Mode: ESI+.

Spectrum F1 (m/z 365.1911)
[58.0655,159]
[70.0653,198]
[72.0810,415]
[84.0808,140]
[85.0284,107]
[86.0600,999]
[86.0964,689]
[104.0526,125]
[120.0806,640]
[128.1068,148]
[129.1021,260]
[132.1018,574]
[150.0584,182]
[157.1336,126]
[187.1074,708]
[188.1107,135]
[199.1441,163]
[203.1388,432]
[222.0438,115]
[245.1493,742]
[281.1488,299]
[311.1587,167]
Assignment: Ion C15H29N2O8+, likely [M+H]+ of C15H28N2O8; structure open. Likely class: Carboxylic acids and derivatives. A better scan would help confirm this. Observed at 59 s.
Fragment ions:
  311.1587 C15H23N2O5+ loss of 3 H2O
  281.1488 C14H21N2O4+ loss of CH8O4
  245.1493 C11H21N2O4+ loss of C4H8O4
  203.1388 C9H19N2O3+ loss of C6H10O5
  199.1441 C10H19N2O2+ loss of C5H10O6
  187.1074 C8H15N2O3+ loss of C7H14O5
  157.1336 C8H17N2O+
  132.1018 C6H14NO2+
  129.1021 C6H13N2O+
  128.1068 C7H14NO+
  120.0806 C8H10N+
  86.0964 C5H12N+
  86.0600 C4H8NO+
  85.0284 C4H5O2+
  84.0808 C5H10N+
  72.0810 C4H10N+
  70.0653 C4H8N+
  58.0655 C3H8N+

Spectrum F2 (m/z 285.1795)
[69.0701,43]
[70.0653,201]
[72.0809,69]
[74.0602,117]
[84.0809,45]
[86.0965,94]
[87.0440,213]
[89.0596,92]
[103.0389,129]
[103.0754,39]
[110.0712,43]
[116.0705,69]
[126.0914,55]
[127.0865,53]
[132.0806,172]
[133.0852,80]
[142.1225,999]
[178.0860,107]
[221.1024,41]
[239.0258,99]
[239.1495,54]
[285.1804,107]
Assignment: Ion C14H25N2O4+, likely [M+H]+ of C14H24N2O4; structure open. Likely class: Carboxylic acids and derivatives. Observed at 59 s.
Fragment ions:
  285.1804 precursor
  142.1225 C8H16NO+ loss of C6H9NO3
  132.0806 C9H10N+ loss of C5H15NO4
  127.0865 C6H11N2O+ loss of C8H14O3
  126.0914 C7H12NO+ loss of C7H13NO3
  116.0705 C5H10NO2+ loss of C9H15NO2
  103.0389 C4H7O3+ loss of C10H18N2O
  87.0440 C4H7O2+ loss of C10H18N2O2
  86.0965 C5H12N+ loss of C9H13NO4
  84.0809 C5H10N+
  74.0602 C3H8NO+
  72.0809 C4H10N+
  70.0653 C4H8N+
  69.0701 C5H9+

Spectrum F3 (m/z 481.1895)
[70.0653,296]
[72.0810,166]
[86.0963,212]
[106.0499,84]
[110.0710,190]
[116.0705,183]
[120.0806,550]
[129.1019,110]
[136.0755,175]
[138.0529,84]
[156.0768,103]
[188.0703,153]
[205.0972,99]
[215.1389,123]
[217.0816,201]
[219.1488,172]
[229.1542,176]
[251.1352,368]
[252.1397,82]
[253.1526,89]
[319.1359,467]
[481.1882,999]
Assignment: Precursor loses C6H10O5 to 319.1359. Fragments with one fitting formula: 156.0768 C6H10N3O2+, 136.0755 C8H10NO+, 129.1019 C6H13N2O+, 120.0806 C8H10N+, 116.0705 C5H10NO2+, 110.0710 C5H8N3+, 106.0499 C3H8NO3+, 86.0963 C5H12N+, 72.0810 C4H10N+, 70.0653 C4H8N+. Often a marker: 136.0755 (tyrosine immonium), 120.0806 (phenylalanine immonium), 110.0710 (histidine immonium); isomers are possible. Formula: undetermined. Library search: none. Observed at 59 s.

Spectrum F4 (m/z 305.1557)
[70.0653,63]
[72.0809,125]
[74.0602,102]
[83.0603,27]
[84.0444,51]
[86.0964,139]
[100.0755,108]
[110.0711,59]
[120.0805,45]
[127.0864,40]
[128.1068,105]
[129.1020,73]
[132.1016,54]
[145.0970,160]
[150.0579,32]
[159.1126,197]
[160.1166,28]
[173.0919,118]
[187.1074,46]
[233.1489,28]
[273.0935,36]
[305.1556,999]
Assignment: Fragments with one fitting formula: 110.0711 C5H8N3+, 100.0755 C5H10NO+, 86.0964 C5H12N+, 84.0444 C4H6NO+, 83.0603 C4H7N2+, 74.0602 C3H8NO+, 72.0809 C4H10N+, 70.0653 C4H8N+. Often a marker: 110.0711 (histidine immonium), 86.0964 (leucine or isoleucine immonium), 84.0444 (glutamate or glutamine fragment); isomers are possible. Formula: undetermined. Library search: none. Observed at 60 s.

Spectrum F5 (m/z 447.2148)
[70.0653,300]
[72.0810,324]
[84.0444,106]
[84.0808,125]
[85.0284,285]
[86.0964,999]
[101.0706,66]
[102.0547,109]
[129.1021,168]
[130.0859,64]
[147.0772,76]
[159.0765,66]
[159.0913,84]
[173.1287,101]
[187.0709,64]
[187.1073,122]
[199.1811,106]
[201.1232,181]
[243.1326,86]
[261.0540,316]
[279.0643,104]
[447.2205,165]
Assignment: Formula candidates: C20H35N2O7S+ (93% of fragment height). If C20H35N2O7S+: assigned ions: 279.0643 C9H15N2O6S+, 261.0540 C9H13N2O5S+, 201.1232 C9H17N2O3+, 199.1811 C11H23N2O+, 187.1073 C8H15N2O3+, 187.0709 C7H11N2O4+, 173.1287 C8H17N2O2+, 159.0913 C10H11N2+, 159.0765 C6H11N2O3+, 147.0772 C5H11N2O3+, 130.0859 C6H12NO2+, 129.1021 C6H13N2O+, 102.0547 C4H8NO2+, 101.0706 C4H9N2O+, 86.0964 C5H12N+, 85.0284 C4H5O2+, 84.0808 C5H10N+, 84.0444 C4H6NO+, 72.0810 C4H10N+, 70.0653 C4H8N+. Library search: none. Observed at 61 s.

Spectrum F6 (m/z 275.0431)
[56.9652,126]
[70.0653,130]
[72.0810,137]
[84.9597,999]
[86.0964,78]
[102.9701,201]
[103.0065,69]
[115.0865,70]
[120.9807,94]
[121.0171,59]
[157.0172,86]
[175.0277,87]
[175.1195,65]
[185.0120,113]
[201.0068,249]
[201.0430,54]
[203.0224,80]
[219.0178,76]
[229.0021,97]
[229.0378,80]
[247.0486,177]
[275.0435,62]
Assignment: Probably not a sample metabolite as such: calcium adduct ion, CaC9H15O7+. Observed at 61 s.

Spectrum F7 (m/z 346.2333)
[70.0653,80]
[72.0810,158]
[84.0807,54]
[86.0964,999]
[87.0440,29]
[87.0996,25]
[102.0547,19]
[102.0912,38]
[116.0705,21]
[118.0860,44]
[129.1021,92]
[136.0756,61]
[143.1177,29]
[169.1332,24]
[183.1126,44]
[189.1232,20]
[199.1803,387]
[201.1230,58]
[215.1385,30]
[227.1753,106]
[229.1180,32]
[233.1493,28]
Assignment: [M+H]+ of C16H31N3O5; a weak lead is Leu-Leu-Thr, CC(C)CC(N)C(=O)NC(CC(C)C)C(=O)NC(C(=O)O)C(C)O or something close to it. Likely class: Polypeptides. Observed at 61 s.
Fragment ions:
  227.1753 C12H23N2O2+ loss of C4H9NO3
  201.1230 C9H17N2O3+ loss of C7H15NO2
  199.1803 C11H23N2O+ loss of C5H9NO4
  183.1126 C9H15N2O2+ loss of C7H17NO3
  136.0756 C8H10NO+
  129.1021 C6H13N2O+
  118.0860 C5H12NO2+
  86.0964 C5H12N+
  84.0807 C5H10N+
  72.0810 C4H10N+
  70.0653 C4H8N+

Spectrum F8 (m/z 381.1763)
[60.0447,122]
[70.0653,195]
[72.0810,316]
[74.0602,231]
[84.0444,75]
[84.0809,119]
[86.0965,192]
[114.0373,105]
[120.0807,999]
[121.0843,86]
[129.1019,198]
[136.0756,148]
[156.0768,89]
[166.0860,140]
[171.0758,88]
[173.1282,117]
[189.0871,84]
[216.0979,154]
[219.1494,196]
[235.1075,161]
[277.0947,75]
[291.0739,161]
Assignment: Ion C17H25N4O6+, likely [M+H]+ of C17H24N4O6; structure open. Observed at 63 s.
Fragment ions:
  291.0739 C14H13NO6+•
  235.1075 C12H15N2O3+ loss of C5H10N2O3
  219.1494 C13H19N2O+ loss of C4H6N2O5
  216.0979 C8H14N3O4+ loss of C9H11NO2
  189.0871 C7H13N2O4+ loss of C10H12N2O2
  173.1282 C8H17N2O2+
  171.0758 C7H11N2O3+
  166.0860 C9H12NO2+
  156.0768 C6H10N3O2+
  136.0756 C8H10NO+
  129.1019 C6H13N2O+
  120.0807 C8H10N+
  86.0965 C5H12N+
  84.0809 C5H10N+
  84.0444 C4H6NO+
  74.0602 C3H8NO+
  72.0810 C4H10N+
  70.0653 C4H8N+
  60.0447 C2H6NO+

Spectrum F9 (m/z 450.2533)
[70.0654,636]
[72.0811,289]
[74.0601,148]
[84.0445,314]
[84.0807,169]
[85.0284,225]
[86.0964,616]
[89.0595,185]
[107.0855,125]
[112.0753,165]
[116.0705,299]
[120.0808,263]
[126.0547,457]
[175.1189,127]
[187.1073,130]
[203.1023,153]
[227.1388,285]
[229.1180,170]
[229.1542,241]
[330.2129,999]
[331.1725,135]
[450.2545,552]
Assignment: Fragments with one fitting formula: 126.0547 C6H8NO2+, 120.0808 C8H10N+, 116.0705 C5H10NO2+, 112.0753 C6H10NO+, 107.0855 C8H11+, 89.0595 C4H9O2+, 86.0964 C5H12N+, 85.0284 C4H5O2+, 84.0807 C5H10N+, 84.0445 C4H6NO+, 74.0601 C3H8NO+, 72.0811 C4H10N+, 70.0654 C4H8N+. Often a marker: 120.0808 (phenylalanine immonium), 89.0595 (polyethylene glycol unit), 86.0964 (leucine or isoleucine immonium); isomers are possible. Formula: undetermined. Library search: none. Observed at 64 s.

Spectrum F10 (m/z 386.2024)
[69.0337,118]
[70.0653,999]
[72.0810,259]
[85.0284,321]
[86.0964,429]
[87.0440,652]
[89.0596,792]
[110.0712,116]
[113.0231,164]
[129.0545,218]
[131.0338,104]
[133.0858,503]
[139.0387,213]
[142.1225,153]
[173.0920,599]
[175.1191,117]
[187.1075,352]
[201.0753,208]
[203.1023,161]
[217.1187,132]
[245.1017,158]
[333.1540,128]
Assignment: Best ion formula, uncertain: C15H32NO10+. The call may need more than this one scan. Observed at 64 s.
Fragment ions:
  333.1540 C15H25O8+ loss of 2 H2O + NH3
  201.0753 C9H13O5+ loss of C6H19NO5
  139.0387 C7H7O3+
  131.0338 C5H7O4+
  129.0545 C6H9O3+
  113.0231 C5H5O3+
  89.0596 C4H9O2+
  87.0440 C4H7O2+
  85.0284 C4H5O2+
  69.0337 C4H5O+

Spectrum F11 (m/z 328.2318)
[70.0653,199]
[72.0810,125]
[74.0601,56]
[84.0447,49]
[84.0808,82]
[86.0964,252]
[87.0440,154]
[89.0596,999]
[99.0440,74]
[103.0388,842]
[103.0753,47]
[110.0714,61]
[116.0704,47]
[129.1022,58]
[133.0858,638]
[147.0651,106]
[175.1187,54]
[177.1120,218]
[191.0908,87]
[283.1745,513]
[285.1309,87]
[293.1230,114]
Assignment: Best ion formula, uncertain: C14H34NO7+. Likely class: Organooxygen compounds. Observed at 65 s.
Fragment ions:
  283.1745 C12H27O7+ loss of C2H7N
  177.1120 C8H17O4+ loss of C6H17NO3
  147.0651 C6H11O4+ loss of C8H23NO3
  103.0753 C5H11O2+
  103.0388 C4H7O3+
  99.0440 C5H7O2+
  89.0596 C4H9O2+
  87.0440 C4H7O2+

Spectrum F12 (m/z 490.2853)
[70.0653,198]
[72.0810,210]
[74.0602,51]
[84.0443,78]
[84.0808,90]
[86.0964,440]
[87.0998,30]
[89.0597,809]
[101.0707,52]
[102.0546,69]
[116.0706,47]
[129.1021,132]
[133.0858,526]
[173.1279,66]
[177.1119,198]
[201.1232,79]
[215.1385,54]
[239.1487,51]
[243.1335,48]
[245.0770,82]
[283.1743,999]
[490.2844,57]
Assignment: Fragments with one fitting formula: 129.1021 C6H13N2O+, 102.0546 C4H8NO2+, 101.0707 C4H9N2O+, 89.0597 C4H9O2+, 86.0964 C5H12N+, 84.0808 C5H10N+, 84.0443 C4H6NO+, 74.0602 C3H8NO+, 72.0810 C4H10N+, 70.0653 C4H8N+. Often a marker: 89.0597 (polyethylene glycol unit), 86.0964 (leucine or isoleucine immonium), 70.0653 (proline immonium); isomers are possible. Formula: undetermined. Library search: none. Observed at 66 s.

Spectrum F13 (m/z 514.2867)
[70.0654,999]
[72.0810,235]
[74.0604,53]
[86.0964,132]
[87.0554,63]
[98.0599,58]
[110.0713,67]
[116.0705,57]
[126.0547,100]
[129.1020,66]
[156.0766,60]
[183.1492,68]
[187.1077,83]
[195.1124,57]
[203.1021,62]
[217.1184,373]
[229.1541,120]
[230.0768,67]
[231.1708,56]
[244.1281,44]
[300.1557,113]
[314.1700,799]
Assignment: Ion C23H40N5O8+, likely [M+H]+ of C23H39N5O8; structure open. Likely class: Polypeptides. Observed at 67 s.
Fragment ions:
  314.1700 C14H24N3O5+
  300.1557 C13H22N3O5+
  244.1281 C10H18N3O4+
  231.1708 C11H23N2O3+
  230.0768 C8H12N3O5+
  229.1541 C11H21N2O3+
  217.1184 C9H17N2O4+
  203.1021 C8H15N2O4+
  195.1124 C10H15N2O2+
  187.1077 C8H15N2O3+
  183.1492 C10H19N2O+
  156.0766 C6H10N3O2+
  129.1020 C6H13N2O+
  126.0547 C6H8NO2+
  116.0705 C5H10NO2+
  110.0713 C5H8N3+
  98.0599 C5H8NO+
  87.0554 C3H7N2O+
  86.0964 C5H12N+
  74.0604 C3H8NO+
  72.0810 C4H10N+
  70.0654 C4H8N+

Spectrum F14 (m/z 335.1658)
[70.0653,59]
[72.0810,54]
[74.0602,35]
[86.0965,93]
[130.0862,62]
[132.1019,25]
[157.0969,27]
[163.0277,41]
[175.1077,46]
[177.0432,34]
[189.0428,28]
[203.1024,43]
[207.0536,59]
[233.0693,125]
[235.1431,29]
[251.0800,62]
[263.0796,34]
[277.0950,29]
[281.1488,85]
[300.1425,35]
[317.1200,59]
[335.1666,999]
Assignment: Fragments with one fitting formula: 132.1019 C6H14NO2+, 130.0862 C6H12NO2+, 86.0965 C5H12N+, 74.0602 C3H8NO+, 72.0810 C4H10N+, 70.0653 C4H8N+. Often a marker: 86.0965 (leucine or isoleucine immonium), 70.0653 (proline immonium); isomers are possible. Formula: undetermined. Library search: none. Observed at 68 s.

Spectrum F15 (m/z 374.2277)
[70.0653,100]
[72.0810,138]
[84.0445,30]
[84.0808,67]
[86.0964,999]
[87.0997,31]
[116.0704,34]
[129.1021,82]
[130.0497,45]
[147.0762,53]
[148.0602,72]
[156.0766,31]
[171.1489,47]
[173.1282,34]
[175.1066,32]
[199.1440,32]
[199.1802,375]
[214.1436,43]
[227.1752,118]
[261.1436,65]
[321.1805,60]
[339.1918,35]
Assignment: [M+H]+ of C17H31N3O6; a weak lead is Ile-Ile-Glu, CCC(C)C(N)C(=O)NC(C(=O)NC(CCC(=O)O)C(=O)O)C(C)CC or something close to it. Observed at 68 s.
Possible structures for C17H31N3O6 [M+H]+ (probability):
  16% Ile-Ile-Glu, CCC(C)C(N)C(=O)NC(C(=O)NC(CCC(=O)O)C(=O)O)C(C)CC
  10% Leu-Leu-Glu, CC(C)CC(N)C(=O)NC(CC(C)C)C(=O)NC(CCC(=O)O)C(=O)O
  7% Ile-Leu-Glu, CCC(C)C(N)C(=O)NC(CC(C)C)C(=O)NC(CCC(=O)O)C(=O)O
  5% Leu-Ile-Glu, CCC(C)C(NC(=O)C(N)CC(C)C)C(=O)NC(CCC(=O)O)C(=O)O
  62% other
Fragment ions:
  321.1805 C17H25N2O4+ loss of 2 H2O + NH3
  261.1436 C11H21N2O5+ loss of C6H11NO
  227.1752 C12H23N2O2+ loss of C5H9NO4
  214.1436 C11H20NO3+ loss of C6H12N2O3
  199.1802 C11H23N2O+ loss of C6H9NO5
  171.1489 C9H19N2O+
  148.0602 C5H10NO4+
  147.0762 C5H11N2O3+
  130.0497 C5H8NO3+
  129.1021 C6H13N2O+
  86.0964 C5H12N+
  84.0808 C5H10N+
  72.0810 C4H10N+
  70.0653 C4H8N+

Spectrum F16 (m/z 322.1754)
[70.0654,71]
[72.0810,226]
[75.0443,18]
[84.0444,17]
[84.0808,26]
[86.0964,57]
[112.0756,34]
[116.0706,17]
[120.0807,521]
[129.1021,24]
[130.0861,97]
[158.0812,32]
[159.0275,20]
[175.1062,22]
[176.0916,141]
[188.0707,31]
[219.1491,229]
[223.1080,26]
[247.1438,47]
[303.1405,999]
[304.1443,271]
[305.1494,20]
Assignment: Ion C16H24N3O4+, likely [M+H]+ of C16H23N3O4; structure open. Observed at 68 s.

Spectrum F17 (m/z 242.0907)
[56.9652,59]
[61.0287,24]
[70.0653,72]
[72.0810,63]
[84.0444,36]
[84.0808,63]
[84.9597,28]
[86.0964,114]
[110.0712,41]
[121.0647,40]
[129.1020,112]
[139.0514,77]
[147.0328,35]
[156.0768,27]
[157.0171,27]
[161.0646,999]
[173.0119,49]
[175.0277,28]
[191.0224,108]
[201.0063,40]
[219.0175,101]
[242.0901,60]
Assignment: Fragments with one fitting formula: 129.1020 C6H13N2O+, 86.0964 C5H12N+, 84.0808 C5H10N+, 72.0810 C4H10N+, 70.0653 C4H8N+. Formula: undetermined. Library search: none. Observed at 69 s.

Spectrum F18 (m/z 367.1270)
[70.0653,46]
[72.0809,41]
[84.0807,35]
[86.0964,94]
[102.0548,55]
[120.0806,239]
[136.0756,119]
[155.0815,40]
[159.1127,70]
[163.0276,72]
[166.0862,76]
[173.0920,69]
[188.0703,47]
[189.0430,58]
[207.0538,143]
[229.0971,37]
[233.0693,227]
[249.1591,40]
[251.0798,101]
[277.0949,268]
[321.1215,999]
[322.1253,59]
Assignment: Precursor loses CH2O2 to 321.1215. Fragments with one fitting formula: 173.0920 C7H13N2O3+, 159.1127 C7H15N2O2+, 136.0756 C8H10NO+, 120.0806 C8H10N+, 102.0548 C4H8NO2+, 86.0964 C5H12N+. Often a marker: 120.0806 (phenylalanine immonium); isomers are possible. Formula: undetermined. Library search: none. Observed at 69 s.

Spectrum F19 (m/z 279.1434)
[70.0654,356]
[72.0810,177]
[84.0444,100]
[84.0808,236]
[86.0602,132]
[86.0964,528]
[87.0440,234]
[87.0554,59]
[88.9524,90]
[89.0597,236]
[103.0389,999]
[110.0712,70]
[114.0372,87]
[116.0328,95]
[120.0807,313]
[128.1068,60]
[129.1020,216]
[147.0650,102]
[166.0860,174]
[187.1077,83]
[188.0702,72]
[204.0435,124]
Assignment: Fragments with one fitting formula: 147.0650 C6H11O4+, 129.1020 C6H13N2O+, 128.1068 C7H14NO+, 120.0807 C8H10N+, 110.0712 C5H8N3+, 103.0389 C4H7O3+, 89.0597 C4H9O2+, 87.0554 C3H7N2O+, 87.0440 C4H7O2+, 86.0964 C5H12N+, 86.0602 C4H8NO+, 84.0808 C5H10N+, 84.0444 C4H6NO+, 72.0810 C4H10N+, 70.0654 C4H8N+. Often a marker: 120.0807 (phenylalanine immonium), 89.0597 (polyethylene glycol unit), 86.0964 (leucine or isoleucine immonium); isomers are possible. Formula: undetermined. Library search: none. Observed at 70 s.

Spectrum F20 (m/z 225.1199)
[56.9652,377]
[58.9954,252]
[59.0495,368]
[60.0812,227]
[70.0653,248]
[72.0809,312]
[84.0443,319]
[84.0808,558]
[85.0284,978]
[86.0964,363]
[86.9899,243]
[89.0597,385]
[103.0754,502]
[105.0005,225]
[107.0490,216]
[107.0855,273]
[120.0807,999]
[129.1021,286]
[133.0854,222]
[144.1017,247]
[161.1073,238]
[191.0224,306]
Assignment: Best ion formula, uncertain: C9H18N2NaO3+. Another ion of the same compound would help confirm this. Observed at 70 s.
Fragment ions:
  144.1017 C7H14NO2+ loss of C2H4NNaO
  129.1021 C6H13N2O+ loss of C3H5NaO2
  120.0807 C8H10N+ loss of CH8NNaO3
  107.0855 C8H11+ loss of CH7N2NaO3
  107.0490 C7H7O+ loss of C2H11N2NaO2
  103.0754 C5H11O2+ loss of C4H7N2NaO
  89.0597 C4H9O2+ loss of C5H9N2NaO
  86.0964 C5H12N+ loss of C4H6NNaO3
  85.0284 C4H5O2+ loss of C5H13N2NaO
  84.0808 C5H10N+ loss of C4H8NNaO3
  84.0443 C4H6NO+ loss of C5H12NNaO2
  72.0809 C4H10N+ loss of C5H8NNaO3
  70.0653 C4H8N+ loss of C5H10NNaO3
  60.0812 C3H10N+ loss of C6H8NNaO3
  59.0495 C3H7O+ loss of C6H11N2NaO2

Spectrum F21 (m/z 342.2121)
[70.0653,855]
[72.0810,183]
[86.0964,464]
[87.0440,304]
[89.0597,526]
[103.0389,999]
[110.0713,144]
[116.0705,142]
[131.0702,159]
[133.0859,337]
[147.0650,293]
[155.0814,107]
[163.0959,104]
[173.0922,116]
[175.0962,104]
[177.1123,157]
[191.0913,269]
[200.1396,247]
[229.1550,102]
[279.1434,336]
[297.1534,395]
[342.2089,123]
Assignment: Best ion formula, uncertain: C14H32NO8+. Observed at 71 s.
Fragment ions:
  342.2089 precursor
  297.1534 C12H25O8+ loss of C2H7N
  279.1434 C12H23O7+ loss of C2H9NO
  177.1123 C8H17O4+ loss of C6H15NO4
  175.0962 C8H15O4+ loss of C6H17NO4
  163.0959 C7H15O4+ loss of C7H17NO4
  147.0650 C6H11O4+ loss of C8H21NO4
  131.0702 C6H11O3+
  103.0389 C4H7O3+
  89.0597 C4H9O2+
  87.0440 C4H7O2+

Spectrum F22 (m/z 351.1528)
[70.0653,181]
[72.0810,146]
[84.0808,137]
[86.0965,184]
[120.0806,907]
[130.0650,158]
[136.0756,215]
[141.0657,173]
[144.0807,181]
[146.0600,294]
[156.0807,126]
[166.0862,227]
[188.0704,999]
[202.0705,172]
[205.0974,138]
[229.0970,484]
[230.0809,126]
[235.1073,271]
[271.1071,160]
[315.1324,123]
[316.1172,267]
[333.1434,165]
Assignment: Reads as metal adduct ion. Observed at 72 s.

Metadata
Species: Homo sapiens
Instrument: Q Exactive
Study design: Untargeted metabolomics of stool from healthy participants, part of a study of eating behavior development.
Extract: ethanol-water (9:1)
Clinical group: healthy
Material: stool
Method: C18 RP-UHPLC, Q Exactive, positive mode
Title: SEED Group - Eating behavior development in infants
